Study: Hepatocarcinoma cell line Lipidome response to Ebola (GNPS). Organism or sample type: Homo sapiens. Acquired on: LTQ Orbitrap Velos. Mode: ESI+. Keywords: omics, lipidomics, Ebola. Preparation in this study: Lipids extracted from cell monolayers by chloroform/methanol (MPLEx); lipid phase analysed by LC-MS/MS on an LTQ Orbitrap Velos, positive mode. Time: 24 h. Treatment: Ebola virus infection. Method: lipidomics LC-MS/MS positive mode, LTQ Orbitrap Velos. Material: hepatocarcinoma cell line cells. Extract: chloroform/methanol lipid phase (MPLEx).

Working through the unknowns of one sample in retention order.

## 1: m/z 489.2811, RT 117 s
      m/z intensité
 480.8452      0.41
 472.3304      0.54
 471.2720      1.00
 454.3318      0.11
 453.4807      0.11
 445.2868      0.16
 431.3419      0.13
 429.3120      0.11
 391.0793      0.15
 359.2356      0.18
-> Best ion formula, uncertain: C26H42NaO7+.

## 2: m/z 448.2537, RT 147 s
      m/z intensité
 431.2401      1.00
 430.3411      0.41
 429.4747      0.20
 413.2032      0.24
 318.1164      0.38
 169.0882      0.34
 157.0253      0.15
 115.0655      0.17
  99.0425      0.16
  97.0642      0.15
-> Best ion formula, uncertain: C21H38NO9+. Much of the strong signal is not assigned to this ion.

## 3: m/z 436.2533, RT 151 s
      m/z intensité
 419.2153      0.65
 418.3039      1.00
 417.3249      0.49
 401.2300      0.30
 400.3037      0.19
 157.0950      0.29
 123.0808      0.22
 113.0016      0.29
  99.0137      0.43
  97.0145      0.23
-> Small ions: 123.0808 C8H11O+.

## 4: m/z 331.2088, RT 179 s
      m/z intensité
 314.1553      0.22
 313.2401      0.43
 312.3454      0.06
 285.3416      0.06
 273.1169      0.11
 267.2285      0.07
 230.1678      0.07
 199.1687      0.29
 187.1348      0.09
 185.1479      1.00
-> Ion formula C15H32NaO6+; adduct and structure open. Another ion of the same compound would help confirm this. Much of the strong signal is not assigned to this ion.

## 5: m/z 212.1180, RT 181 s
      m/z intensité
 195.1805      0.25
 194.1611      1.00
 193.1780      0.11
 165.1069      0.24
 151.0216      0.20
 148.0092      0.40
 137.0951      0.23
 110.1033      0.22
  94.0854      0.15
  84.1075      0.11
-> Unknown.

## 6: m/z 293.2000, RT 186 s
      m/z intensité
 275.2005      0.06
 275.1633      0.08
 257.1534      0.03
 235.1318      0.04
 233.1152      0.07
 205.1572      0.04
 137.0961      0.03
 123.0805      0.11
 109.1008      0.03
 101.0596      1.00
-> Small ions: 101.0596 C5H9O2+.

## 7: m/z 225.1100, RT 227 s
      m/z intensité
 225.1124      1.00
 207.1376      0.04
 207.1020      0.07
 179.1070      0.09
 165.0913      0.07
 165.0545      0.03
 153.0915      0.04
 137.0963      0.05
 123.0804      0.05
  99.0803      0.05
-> Small ions: 153.0915 C9H13O2+, 99.0803 C6H11O+.

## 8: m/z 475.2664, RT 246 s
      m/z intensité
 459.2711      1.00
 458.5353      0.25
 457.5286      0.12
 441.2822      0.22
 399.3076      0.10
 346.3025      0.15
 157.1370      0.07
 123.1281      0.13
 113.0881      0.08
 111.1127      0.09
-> Best ion formula, uncertain: C25H40NaO7+.
